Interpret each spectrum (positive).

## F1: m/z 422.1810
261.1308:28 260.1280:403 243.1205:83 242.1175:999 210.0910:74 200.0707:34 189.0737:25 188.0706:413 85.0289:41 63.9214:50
Unknown. Eluted at 2.0 min.

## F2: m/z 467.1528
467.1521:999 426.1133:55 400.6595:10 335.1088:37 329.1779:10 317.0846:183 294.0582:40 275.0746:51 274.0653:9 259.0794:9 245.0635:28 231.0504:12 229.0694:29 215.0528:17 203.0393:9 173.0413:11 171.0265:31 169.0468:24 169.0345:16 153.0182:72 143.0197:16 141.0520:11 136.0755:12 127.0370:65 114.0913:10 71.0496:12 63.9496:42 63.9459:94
Low-mass fragments fit 136.0755 C8H10NO+, 114.0913 C6H12NO+, 71.0496 C4H7O+. Eluted at 2.2 min.

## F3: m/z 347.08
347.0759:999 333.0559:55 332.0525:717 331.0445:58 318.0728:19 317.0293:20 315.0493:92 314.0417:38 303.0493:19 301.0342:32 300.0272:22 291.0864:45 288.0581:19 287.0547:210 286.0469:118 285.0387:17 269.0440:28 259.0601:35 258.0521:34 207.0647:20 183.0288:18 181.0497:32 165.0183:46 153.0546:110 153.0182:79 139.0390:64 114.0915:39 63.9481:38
Reads as calcium adduct ion (CaC16H19O6+). Confidence 0.82. Eluted at 2.2 min.

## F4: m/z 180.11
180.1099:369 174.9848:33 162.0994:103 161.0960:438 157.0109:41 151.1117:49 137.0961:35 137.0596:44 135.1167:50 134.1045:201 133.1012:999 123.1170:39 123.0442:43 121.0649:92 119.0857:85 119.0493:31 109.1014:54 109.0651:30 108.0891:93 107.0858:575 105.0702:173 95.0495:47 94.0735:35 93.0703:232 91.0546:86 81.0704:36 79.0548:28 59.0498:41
C11H15O2+; most likely C11H14O2 as [M+H]+. No structure assigned. What was isolated is the M+1 isotope of that ion. Confidence 0.72. Eluted at 2.2 min.

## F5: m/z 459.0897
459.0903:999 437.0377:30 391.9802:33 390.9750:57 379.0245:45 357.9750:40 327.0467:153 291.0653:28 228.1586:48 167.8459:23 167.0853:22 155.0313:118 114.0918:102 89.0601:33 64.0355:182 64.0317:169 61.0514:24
Low-mass fragments fit 114.0918 C6H12NO+, 89.0601 C4H9O2+. Possible markers: 89.0601 (polyethylene glycol unit). Eluted at 1.9 min.

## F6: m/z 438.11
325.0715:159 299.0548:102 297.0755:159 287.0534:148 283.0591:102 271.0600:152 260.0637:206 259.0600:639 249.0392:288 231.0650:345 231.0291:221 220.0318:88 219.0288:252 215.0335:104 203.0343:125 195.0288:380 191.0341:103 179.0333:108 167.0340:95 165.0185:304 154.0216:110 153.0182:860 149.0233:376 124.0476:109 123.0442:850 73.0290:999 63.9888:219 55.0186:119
Ion formula probably C20H21O11+. What was isolated is the M+1 isotope of that ion. Confidence 0.68. Eluted at 2.1 min.

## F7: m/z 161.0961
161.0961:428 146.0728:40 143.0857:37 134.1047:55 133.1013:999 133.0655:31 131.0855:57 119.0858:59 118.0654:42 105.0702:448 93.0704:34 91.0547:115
Low-mass fragments fit 133.1013 C10H13+, 131.0855 C10H11+, 119.0858 C9H11+, 105.0702 C8H9+, 91.0547 C7H7+. Eluted at 2.2 min.

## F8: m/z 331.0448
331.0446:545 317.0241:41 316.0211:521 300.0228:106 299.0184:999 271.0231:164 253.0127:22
Unknown. Eluted at 2.0 min.

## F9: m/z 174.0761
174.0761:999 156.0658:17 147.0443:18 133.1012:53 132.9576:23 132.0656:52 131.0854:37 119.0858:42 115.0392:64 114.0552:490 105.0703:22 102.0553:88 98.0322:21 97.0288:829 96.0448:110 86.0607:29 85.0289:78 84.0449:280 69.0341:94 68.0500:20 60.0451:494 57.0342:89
Low-mass fragments fit 132.0656 C5H10NO3+, 115.0392 C5H7O3+, 114.0552 C5H8NO2+, 102.0553 C4H8NO2+, 97.0288 C5H5O2+, 96.0448 C5H6NO+, 85.0289 C4H5O2+, 84.0449 C4H6NO+. Possible markers: 84.0449 (glutamate or glutamine fragment). Eluted at 2.2 min.

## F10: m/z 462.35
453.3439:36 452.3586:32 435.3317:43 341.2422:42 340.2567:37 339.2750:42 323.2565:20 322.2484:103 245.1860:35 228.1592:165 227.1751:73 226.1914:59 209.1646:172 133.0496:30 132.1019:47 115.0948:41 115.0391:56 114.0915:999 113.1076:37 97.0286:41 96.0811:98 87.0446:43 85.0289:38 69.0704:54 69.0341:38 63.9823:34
Low-mass fragments fit 115.0391 C5H7O3+, 114.0915 C6H12NO+, 96.0811 C6H10N+, 69.0704 C5H9+. Eluted at 2.2 min.

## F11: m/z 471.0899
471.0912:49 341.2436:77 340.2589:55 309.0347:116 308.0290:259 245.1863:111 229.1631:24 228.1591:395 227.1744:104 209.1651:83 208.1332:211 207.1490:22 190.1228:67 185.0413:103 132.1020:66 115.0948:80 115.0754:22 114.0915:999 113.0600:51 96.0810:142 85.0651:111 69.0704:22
Low-mass fragments fit 132.1020 C6H14NO2+, 114.0915 C6H12NO+, 113.0600 C6H9O2+, 96.0810 C6H10N+, 85.0651 C5H9O+. Eluted at 2.2 min.

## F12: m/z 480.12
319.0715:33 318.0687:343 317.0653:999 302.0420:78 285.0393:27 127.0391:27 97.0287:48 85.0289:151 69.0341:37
Ion formula probably C22H23O12+. What was isolated is the M+1 isotope of that ion. Confidence 0.57. Eluted at 2.2 min.

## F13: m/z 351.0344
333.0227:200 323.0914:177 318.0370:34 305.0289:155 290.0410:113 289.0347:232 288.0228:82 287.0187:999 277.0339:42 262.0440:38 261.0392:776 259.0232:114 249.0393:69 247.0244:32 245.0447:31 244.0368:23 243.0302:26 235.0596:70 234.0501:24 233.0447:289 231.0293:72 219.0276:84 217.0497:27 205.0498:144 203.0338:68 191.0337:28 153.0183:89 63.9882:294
Unassigned. Eluted at 1.9 min.

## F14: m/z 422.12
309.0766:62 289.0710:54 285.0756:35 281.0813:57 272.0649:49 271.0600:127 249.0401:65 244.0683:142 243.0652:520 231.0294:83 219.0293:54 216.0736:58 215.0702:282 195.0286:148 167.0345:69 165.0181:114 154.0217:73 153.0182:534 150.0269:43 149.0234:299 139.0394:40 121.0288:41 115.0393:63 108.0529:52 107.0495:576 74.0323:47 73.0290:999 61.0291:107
Low-mass fragments fit 165.0181 C8H5O4+, 115.0393 C5H7O3+, 107.0495 C7H7O+, 73.0290 C3H5O2+. Eluted at 2.0 min.

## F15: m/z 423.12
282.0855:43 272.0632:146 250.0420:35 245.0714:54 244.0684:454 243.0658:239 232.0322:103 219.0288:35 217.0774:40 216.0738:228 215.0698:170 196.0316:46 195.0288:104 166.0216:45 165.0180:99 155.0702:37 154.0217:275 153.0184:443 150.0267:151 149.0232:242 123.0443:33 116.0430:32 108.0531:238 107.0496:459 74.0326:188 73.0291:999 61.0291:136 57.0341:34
Low-mass fragments fit 165.0180 C8H5O4+, 149.0232 C8H5O3+, 107.0496 C7H7O+. Possible markers: 149.0232 (phthalate). Eluted at 2.0 min.

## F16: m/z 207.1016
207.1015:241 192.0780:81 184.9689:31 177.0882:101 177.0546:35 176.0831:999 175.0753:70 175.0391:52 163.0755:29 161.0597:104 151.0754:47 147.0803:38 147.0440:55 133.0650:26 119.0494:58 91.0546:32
Unassigned. Eluted at 2.1 min.

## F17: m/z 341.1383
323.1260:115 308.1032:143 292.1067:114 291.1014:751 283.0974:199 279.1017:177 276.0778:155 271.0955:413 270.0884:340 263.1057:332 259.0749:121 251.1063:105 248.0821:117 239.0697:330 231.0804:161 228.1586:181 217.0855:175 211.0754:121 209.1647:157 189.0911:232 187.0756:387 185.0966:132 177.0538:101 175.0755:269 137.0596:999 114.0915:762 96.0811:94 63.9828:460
Low-mass fragments fit 114.0915 C6H12NO+, 96.0811 C6H10N+. Eluted at 2.2 min.

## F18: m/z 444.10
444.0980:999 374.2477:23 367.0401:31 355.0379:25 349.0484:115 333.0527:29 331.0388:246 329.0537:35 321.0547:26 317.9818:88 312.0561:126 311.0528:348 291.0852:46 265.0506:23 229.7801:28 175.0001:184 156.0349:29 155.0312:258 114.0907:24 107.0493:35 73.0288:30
Ion formula probably C20H20NaO10+. What was isolated is the M+1 isotope of that ion. Confidence 0.66. Eluted at 2.0 min.

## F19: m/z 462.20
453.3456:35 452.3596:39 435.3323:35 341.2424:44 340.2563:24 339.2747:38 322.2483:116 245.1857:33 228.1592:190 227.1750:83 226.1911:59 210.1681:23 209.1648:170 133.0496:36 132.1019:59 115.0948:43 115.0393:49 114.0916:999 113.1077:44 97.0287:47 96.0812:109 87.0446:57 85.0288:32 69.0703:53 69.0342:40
Low-mass fragments fit 132.1019 C6H14NO2+, 114.0916 C6H12NO+, 96.0812 C6H10N+, 87.0446 C4H7O2+, 69.0703 C5H9+. Eluted at 2.2 min.

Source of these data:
Organism or sample type: Euphorbiaceae
MS platform: Q-Exactive Plus
Preparation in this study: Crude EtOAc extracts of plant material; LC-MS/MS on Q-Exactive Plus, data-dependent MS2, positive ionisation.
Method: Q-Exactive Plus, ddMS2, positive mode
Extract: ethyl acetate
Material: plant crude extract
Setting: New Caledonia
Data set: New Caledonian Euphorbiaceae part2
